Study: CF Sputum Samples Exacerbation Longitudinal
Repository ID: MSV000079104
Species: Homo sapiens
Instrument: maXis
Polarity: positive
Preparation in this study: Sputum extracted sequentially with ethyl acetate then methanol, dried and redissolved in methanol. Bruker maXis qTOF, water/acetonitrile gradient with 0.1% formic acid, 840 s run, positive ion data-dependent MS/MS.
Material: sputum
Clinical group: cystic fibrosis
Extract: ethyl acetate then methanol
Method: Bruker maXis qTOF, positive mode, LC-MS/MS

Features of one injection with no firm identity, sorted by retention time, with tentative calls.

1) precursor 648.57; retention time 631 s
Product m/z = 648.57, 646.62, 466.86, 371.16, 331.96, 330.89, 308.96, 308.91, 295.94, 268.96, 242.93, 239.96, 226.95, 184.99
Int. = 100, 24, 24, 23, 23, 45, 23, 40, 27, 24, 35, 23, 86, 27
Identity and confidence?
Reads as inorganic or metal-containing ion.

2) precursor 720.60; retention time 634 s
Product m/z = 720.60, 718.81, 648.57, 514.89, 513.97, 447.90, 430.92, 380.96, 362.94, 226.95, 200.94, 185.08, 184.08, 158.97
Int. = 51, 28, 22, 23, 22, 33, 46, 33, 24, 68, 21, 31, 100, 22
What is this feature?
Ion formula probably C40H83NO7P+. A better scan would help confirm this.

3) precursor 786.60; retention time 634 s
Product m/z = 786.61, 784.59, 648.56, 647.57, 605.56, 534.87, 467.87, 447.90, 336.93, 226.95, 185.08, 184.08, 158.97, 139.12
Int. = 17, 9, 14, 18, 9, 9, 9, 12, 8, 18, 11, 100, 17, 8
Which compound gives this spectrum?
Ion formula probably C44H85NO8P+.

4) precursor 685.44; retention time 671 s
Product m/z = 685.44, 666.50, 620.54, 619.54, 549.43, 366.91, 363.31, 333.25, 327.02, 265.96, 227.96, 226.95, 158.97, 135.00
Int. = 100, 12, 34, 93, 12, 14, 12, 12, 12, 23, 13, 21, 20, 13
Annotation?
Ion formula probably C42H63NaO4P+. This ion alone may not settle the call.

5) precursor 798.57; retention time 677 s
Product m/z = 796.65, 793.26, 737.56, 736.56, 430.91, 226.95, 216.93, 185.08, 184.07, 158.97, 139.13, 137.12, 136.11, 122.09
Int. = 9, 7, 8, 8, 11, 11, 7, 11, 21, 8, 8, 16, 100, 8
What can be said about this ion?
Tentatively the lipid PC 36:4;O (C44H80NO9P, [M+H]+).

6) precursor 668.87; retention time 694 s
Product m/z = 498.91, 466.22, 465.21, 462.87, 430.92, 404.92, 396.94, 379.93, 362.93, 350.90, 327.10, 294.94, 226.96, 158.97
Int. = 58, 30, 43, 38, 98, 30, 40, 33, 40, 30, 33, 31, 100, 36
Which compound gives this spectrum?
Reads as inorganic or metal-containing ion.

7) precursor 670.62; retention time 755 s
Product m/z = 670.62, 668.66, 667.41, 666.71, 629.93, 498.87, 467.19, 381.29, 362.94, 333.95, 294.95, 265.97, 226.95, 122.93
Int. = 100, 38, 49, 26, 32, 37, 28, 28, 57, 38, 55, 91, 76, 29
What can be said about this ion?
Reads as inorganic or metal-containing ion.

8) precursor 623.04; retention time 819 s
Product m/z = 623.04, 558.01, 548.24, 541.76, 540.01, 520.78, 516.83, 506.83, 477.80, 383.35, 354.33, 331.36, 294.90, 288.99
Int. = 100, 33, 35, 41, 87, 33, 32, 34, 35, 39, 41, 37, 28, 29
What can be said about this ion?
Reads as inorganic or metal-containing ion.
